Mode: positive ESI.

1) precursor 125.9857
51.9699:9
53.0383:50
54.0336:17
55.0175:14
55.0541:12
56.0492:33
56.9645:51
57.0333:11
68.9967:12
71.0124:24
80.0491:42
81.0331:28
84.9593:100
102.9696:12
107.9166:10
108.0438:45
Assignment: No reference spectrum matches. No formula scored well. The spectrum may be mixed. RT = 8.5 min Energy setting: 35.

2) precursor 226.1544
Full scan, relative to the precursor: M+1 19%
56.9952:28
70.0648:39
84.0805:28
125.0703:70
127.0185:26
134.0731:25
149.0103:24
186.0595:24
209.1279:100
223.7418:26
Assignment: Peaks explained: 209.1279 C11H17N2O2+, 125.0703 C6H9N2O+, 84.0805 C5H10N+, 70.0648 C4H8N+. Tentative composition C11H20N3O2+. Confidence 0.89. RT = 8.5 min Energy setting: 35.

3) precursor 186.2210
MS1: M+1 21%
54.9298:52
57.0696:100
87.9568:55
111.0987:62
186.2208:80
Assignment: The ion is C12H28N+. RT = 8.5 min Energy setting: 35.

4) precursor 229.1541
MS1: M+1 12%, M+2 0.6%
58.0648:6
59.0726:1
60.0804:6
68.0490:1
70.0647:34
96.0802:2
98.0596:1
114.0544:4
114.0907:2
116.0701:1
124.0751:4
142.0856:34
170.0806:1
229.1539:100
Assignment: Main product ions: 142.0856 C7H12NO2+, 124.0751 C7H10NO+, 114.0544 C5H8NO2+, 70.0647 C4H8N+, 60.0804 C3H10N+, 58.0648 C3H8N+. Likely Tmap, CC(C(=O)N1CCCC1C(=O)[O-])[N+](C)(C)C (C11H21N2O3, [M]+). Class: Carboxylic acids and derivatives. Confidence 0.70. RT = 8.5 min Energy setting: 35.
Candidates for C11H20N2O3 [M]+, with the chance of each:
  Tmap, CC(C(=O)N1CCCC1C(=O)[O-])[N+](C)(C)C (70%)
  something else (30%)

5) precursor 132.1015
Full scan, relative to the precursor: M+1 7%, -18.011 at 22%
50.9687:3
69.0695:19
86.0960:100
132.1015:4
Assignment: Fragment formulas: 86.0960 C5H12N+, 69.0695 C5H9+. C6H14NO2+; most likely C6H13NO2 as [M+H]+. No structure assigned. Class: Carboxylic acids and derivatives. Confidence 0.78. RT = 8.5 min Energy setting: 35.
Candidates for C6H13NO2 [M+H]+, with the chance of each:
  Isoleucine, CCC(C)C(N)C(=O)O (41%)
  Leucine, CC(C)CC(N)C(=O)O (10%)
  2-hydroxy-3-methylpentanamide, CCC(C)C(O)C(N)=O (7%)
  something else (42%)

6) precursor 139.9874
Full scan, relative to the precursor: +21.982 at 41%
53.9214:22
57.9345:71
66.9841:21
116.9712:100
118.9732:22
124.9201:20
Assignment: Reads as inorganic or metal-containing ion. Confidence 0.65. RT = 8.5 min Energy setting: 35.

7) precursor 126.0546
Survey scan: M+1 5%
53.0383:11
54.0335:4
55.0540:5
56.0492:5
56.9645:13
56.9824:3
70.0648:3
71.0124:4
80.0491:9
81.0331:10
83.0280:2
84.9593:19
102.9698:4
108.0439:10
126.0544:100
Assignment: Assigned ions: 108.0439 C6H6NO+, 81.0331 C5H5O+, 53.0383 C4H5+. C6H8NO2+; most likely C6H7NO2 as [M+H]+. No structure assigned. Confidence 0.79. RT = 8.5 min Energy setting: 35.
Candidates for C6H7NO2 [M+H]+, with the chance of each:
  7-methyl-4H-1,4-oxazepin-5-one, CC1=CC(=O)NC=CO1 (9%)
  2-methyl-4H-1,4-oxazepin-5-one, CC1=CNC(=O)C=CO1 (6%)
  Cc1occc(=O)c1N (in silico) (4%)
  2-methyl-1,4-oxazepin-6-ol, CC1=CN=CC(O)=CO1 (3%)
  Cc1c(N)occc1=O (in silico) (3%)
  something else (75%)

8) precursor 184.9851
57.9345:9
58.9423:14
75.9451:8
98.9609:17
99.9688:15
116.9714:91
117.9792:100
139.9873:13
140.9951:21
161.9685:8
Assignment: Reads as inorganic or metal-containing ion. Confidence 0.80. RT = 8.5 min Energy setting: 35.

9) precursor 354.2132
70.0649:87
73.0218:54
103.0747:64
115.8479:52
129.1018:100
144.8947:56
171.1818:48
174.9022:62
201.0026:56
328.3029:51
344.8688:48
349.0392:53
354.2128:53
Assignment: The ion is C16H28N5O4+. This scan alone may not settle the call. Much of the strong signal is not assigned to this ion. The spectrum may be mixed. RT = 8.5 min Energy setting: 35.

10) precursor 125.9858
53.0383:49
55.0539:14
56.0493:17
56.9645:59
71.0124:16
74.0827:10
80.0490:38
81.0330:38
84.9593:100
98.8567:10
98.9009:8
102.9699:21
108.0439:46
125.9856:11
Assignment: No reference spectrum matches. No formula scored well. The spectrum may be mixed. RT = 8.5 min Energy setting: 35.

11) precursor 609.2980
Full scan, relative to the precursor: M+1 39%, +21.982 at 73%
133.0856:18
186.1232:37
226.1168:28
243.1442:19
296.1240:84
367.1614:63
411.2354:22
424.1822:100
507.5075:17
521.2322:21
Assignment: Fragment formulas: 521.2322 C23H33N6O8+, 296.1240 C14H14N7O+, 243.1442 C10H19N4O3+, 226.1168 C10H16N3O3+, 186.1232 C8H16N3O2+, 133.0856 C6H13O3+. C26H41N8O9+; most likely C26H40N8O9 as [M+H]+. No structure assigned. Confidence 0.70. RT = 8.5 min Energy setting: 35.

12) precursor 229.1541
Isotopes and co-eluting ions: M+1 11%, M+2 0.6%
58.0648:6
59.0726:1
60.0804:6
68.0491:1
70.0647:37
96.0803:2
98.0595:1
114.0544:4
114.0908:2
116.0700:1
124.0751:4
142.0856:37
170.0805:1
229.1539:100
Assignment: Main product ions: 142.0856 C7H12NO2+, 70.0647 C4H8N+. Tentatively Tmap, CC(C(=O)N1CCCC1C(=O)[O-])[N+](C)(C)C (C11H21N2O3, [M]+). Class: Carboxylic acids and derivatives. Confidence 0.70. RT = 8.6 min Energy setting: 35.
Candidates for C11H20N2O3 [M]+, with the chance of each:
  Tmap, CC(C(=O)N1CCCC1C(=O)[O-])[N+](C)(C)C (70%)
  something else (30%)

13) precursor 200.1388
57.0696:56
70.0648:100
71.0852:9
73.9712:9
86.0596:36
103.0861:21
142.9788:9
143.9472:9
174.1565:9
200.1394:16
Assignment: Fragments: 70.0648 C4H8N+, 57.0696 C4H9+. C9H18N3O2+; most likely C9H17N3O2 as [M+H]+. No structure assigned. Class: Carboxylic acids and derivatives. Confidence 0.87. The spectrum may be mixed. RT = 8.6 min Energy setting: 35.
Candidates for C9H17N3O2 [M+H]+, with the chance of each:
  N-(4-amino-4-oxobutyl)pyrrolidine-2-carboxamide, NC(=O)CCCNC(=O)C1CCCN1 (19%)
  2-amino-N-(4-amino-4-oxobutyl)pent-4-enamide, C=CCC(N)C(=O)NCCCC(N)=O (4%)
  something else (77%)

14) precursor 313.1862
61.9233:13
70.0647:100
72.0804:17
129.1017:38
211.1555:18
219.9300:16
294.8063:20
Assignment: Fragment formulas: 129.1017 C6H13N2O+, 72.0804 C4H10N+, 70.0647 C4H8N+. Tentative composition C14H25N4O4+. Confidence 0.66. RT = 8.6 min Energy setting: 35.

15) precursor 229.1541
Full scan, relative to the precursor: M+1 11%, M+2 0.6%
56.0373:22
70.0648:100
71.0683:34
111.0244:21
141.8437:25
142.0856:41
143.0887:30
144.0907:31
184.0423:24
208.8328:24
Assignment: Main product ions: 142.0856 C7H12NO2+, 70.0648 C4H8N+. Tentative composition C11H21N2O3+. RT = 8.6 min Energy setting: 35.

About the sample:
Organism: Homo sapiens
Mass spectrometer: Obitrap ID-X Tribrid
Sample metadata: decomposition stage: Fresh; material: tibial bone; method: HILIC, positive ESI, metabolomics; time: 2-10 days (fresh, pre-placement); clinical group: deceased body donor
Title: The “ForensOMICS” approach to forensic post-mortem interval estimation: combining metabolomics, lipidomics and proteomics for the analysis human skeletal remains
